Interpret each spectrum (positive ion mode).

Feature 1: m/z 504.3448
81.0702 21 C6H9+
120.0809 82 C8H10N+
135.1168 10 C10H15+
161.1328 16 C12H17+
166.0866 100 C9H12NO2+
201.1636 11 C15H21+
248.1291 6 C14H18NO3+
321.2569 18 C24H33+
339.2687 18 C24H35O+
437.2634 16
Interpretation: [M+H-2H2O]+ of C33H49NO5; best candidate, uncertain: Phe-DCA, CC(CCC(=O)NC(Cc1ccccc1)C(=O)O)C1CCC2C3CCC4CC(O)CCC4(C)C3CC(O)C12C. Class: Steroids and steroid derivatives. Estimated probability 0.54. Elutes at 324 s.
Candidates, with the chance of each: Phe-DCA, CC(CCC(=O)NC(Cc1ccccc1)C(=O)O)C1CCC2C3CCC4CC(O)CCC4(C)C3CC(O)C12C as [M+H-2H2O]+, p=54%; CC(CCC(=O)NC(Cc1ccccc1)C(=O)O)C1CCC2C3CC=C4CC(O)CCC4(C)C3CCC12C as [M+H-H2O]+, p=11%; CC(CCC(=O)NC(Cc1ccccc1)C(=O)O)C1CCC2C3C(O)CC4CCCCC4(C)C3CC(O)C12C as [M+H-2H2O]+ (in silico), p=3%; other, p=32%

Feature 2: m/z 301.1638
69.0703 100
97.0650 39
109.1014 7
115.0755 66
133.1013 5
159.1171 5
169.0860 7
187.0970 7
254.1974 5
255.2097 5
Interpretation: Tentative formulas, best first: C15H25O6+ (score 0.80, explains 90%). Assuming C15H25O6+: peaks explained: 187.0970 C9H15O4+, 169.0860 C9H13O3+, 159.1171 C12H15+, 133.1013 C10H13+, 115.0755 C6H11O2+, 109.1014 C8H13+, 97.0650 C6H9O+, 69.0703 C5H9+. Elutes at 324 s.

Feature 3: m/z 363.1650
69.0703 98 C5H9+
77.0599 4 C3H9O2+
89.0599 9 C4H9O2+
97.0649 38 C6H9O+
105.0548 41 C4H9O3+
115.0755 100 C6H11O2+
129.0911 16 C7H13O2+
169.0863 8 C9H13O3+
187.0966 19 C9H15O4+
273.1331 4
Interpretation: Ion C16H27O9+, likely [M+H]+ of C16H26O9; structure open. Estimated probability 0.86. Elutes at 325 s.

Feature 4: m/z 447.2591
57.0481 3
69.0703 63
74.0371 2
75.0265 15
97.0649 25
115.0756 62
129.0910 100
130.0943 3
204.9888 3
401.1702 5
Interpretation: Tentative formulas, best first: C22H39O9+ (score 0.64, explains 71%). If right, neutral C22H38O9, [M+H]+. Assuming C22H39O9+: fragment formulas: 129.0910 C7H13O2+, 115.0756 C6H11O2+, 97.0649 C6H9O+, 69.0703 C5H9+. Elutes at 331 s.

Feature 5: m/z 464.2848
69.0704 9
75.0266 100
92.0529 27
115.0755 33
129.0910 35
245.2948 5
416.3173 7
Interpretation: Small ions: 129.0910 C7H13O2+, 115.0755 C6H11O2+, 69.0704 C5H9+. Tentative formulas, best first: C26H42NO4S+ (score 0.17, explains 93%). Elutes at 332 s.

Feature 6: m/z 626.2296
89.0600 68 C4H9O2+
145.0499 79 C6H9O4+
214.2026 7
217.0712 100 C9H13O6+
219.2044 6
289.0904 9
321.1223 6
361.1140 6 C15H21O10+
386.0442 6
393.1396 9 C16H25O11+
Interpretation: Ion C25H40NO17+, likely [M+NH4]+ of C25H36O17; structure open. Class: Carboxylic acids and derivatives. Estimated probability 0.78. Elutes at 336 s.
Candidates for C25H36O17 [M+NH4]+, with the chance of each: COC(=O)C(C)OC(=O)C(C)OC(=O)C(C)OC(=O)C(C)OC(=O)C(C)OC(=O)C(C)OC(=O)C(C)OC(=O)C(C)O (in silico), p=19%; other, p=81%

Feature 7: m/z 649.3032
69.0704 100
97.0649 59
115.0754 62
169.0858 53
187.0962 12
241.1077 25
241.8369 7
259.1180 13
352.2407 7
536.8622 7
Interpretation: Small ions: 115.0754 C6H11O2+, 97.0649 C6H9O+, 69.0704 C5H9+. Tentative formulas, best first: C28H50NaO15+ (score 0.27, explains 77%); C30H49O15+ (score 0.13, explains 77%); C37H45O10+ (score 0.08, explains 77%). Elutes at 340 s.

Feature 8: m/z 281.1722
71.0862 7 C5H11+
79.0420 6
81.0703 9 C6H9+
82.9453 26
83.0859 7 C6H11+
95.0856 11 C7H11+
149.1332 8 C11H17+
176.0478 7
281.1730 100 C14H26NaO4+ (precursor)
Interpretation: Best ion formula, uncertain: C14H26NaO4+. Estimated probability 0.62. Elutes at 359 s.
Candidates for C14H26O4 [M+Na]+, with the chance of each: Tetradecanedioic acid, O=C(O)CCCCCCCCCCCCC(=O)O, p=49%; other, p=51%

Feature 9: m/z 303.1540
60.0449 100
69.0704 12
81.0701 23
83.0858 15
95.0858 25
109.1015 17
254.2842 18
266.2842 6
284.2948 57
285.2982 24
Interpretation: Small ions: 109.1015 C8H13+, 95.0858 C7H11+, 83.0858 C6H11+, 81.0701 C6H9+, 69.0704 C5H9+, 60.0449 C2H6NO+. Elutes at 361 s.

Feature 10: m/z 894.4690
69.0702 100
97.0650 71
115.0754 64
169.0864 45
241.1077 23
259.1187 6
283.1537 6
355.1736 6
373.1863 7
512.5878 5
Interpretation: Small ions: 115.0754 C6H11O2+, 97.0650 C6H9O+, 69.0702 C5H9+. Elutes at 395 s.

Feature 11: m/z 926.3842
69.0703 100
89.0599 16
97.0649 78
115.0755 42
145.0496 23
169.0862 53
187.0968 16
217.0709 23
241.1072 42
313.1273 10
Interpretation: Small ions: 115.0755 C6H11O2+, 97.0649 C6H9O+, 89.0599 C4H9O2+, 69.0703 C5H9+. Often a marker: 89.0599 (polyethylene glycol unit); isomers are possible. Elutes at 406 s.

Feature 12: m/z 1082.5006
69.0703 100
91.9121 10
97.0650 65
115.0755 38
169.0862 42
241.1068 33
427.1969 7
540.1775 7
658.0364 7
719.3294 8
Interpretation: Small ions: 115.0755 C6H11O2+, 97.0650 C6H9O+, 69.0703 C5H9+. Elutes at 439 s.

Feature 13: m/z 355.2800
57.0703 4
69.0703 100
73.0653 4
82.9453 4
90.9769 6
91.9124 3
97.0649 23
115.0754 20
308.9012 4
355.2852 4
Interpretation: Small ions: 115.0754 C6H11O2+, 97.0649 C6H9O+, 69.0703 C5H9+. Elutes at 478 s.

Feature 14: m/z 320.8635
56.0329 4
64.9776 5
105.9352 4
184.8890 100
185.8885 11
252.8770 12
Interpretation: Reads as inorganic or metal-containing ion. Estimated probability 0.80. Elutes at 482 s.

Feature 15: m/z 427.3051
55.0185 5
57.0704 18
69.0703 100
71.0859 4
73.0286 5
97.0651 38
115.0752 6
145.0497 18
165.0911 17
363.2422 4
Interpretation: Tentative formulas, best first: C24H43O6+ (score 0.88, explains 80%). If right, neutral C24H42O6, [M+H]+. Assuming C24H43O6+: peaks explained: 165.0911 C10H13O2+, 145.0497 C6H9O4+, 115.0752 C6H11O2+, 97.0651 C6H9O+, 73.0286 C3H5O2+, 71.0859 C5H11+, 69.0703 C5H9+, 57.0704 C4H9+, 55.0185 C3H3O+. Elutes at 490 s.

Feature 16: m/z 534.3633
57.0704 9 C4H9+
63.0445 10 C2H7O2+
69.0702 52 C5H9+
89.0599 28 C4H9O2+
91.0391 35 C3H7O3+
97.0649 14 C6H9O+
115.0755 100 C6H11O2+
145.0496 17 C6H9O4+
187.0964 10 C9H15O4+
259.2265 41 C15H31O3+
Interpretation: Best ion formula, uncertain: C27H52NO9+. Estimated probability 0.60. Elutes at 494 s.

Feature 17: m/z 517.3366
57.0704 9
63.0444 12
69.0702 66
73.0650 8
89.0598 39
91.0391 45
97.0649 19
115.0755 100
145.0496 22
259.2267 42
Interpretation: Tentative formulas, best first: C27H49O9+ (score 0.80, explains 93%). If right, neutral C27H48O9, [M+H]+. Assuming C27H49O9+: peaks explained: 259.2267 C15H31O3+, 145.0496 C6H9O4+, 115.0755 C6H11O2+, 97.0649 C6H9O+, 91.0391 C3H7O3+, 89.0598 C4H9O2+, 73.0650 C4H9O+, 69.0702 C5H9+, 63.0444 C2H7O2+, 57.0704 C4H9+. Elutes at 496 s.

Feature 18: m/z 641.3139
56.9144 6
77.0110 5
91.9117 7
104.9489 5
241.7233 7
257.0631 10 C9H14NaO7+
290.3181 5
329.0853 36 C12H18NaO9+
401.1056 41 C15H22NaO11+
641.3157 100 C30H50NaO13+ (precursor)
Interpretation: Best ion formula, uncertain: C30H50NaO13+. Class: Carboxylic acids and derivatives. Another ion of the same compound would help confirm this. Estimated probability 0.72. Elutes at 498 s.

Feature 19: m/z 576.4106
69.0703 72 C5H9+
91.0391 15 C3H7O3+
97.0652 44 C6H9O+
115.0754 100 C6H11O2+
169.0865 10 C9H13O3+
187.0967 24 C9H15O4+
278.7519 7
301.1648 13 C15H25O6+
323.2786 9
522.8866 8
Interpretation: Ion C30H58NO9+, likely [M+NH4]+ of C30H54O9; structure open. Estimated probability 0.80. Elutes at 509 s.

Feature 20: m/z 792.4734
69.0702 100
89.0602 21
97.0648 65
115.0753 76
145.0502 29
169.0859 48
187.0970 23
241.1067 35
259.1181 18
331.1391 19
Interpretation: Small ions: 115.0753 C6H11O2+, 97.0648 C6H9O+, 89.0602 C4H9O2+, 69.0702 C5H9+. Often a marker: 89.0602 (polyethylene glycol unit); isomers are possible. Elutes at 521 s.

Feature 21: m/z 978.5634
69.0703 100 C5H9+
91.9117 16
97.0649 56 C6H9O+
115.0756 30 C6H11O2+
124.9950 6
169.0861 44 C9H13O3+
187.0968 10 C9H15O4+
241.1078 26 C12H17O5+
355.1740 9 C18H27O7+
373.1918 7
Interpretation: Best ion formula, uncertain: C48H84NO19+. Estimated probability 0.65. Elutes at 536 s.

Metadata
Organism or sample type: Rattus norvegicus
Instrument: Q Exactive
Preparation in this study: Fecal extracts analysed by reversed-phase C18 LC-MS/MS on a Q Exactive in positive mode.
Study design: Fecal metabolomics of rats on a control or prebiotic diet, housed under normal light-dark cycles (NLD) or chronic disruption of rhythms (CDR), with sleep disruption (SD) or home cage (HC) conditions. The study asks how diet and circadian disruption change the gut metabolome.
Sample metadata: treatment: control diet; setting: chronic disruption of rhythms; material: feces
Project: ONR Primary - Rat - fecal
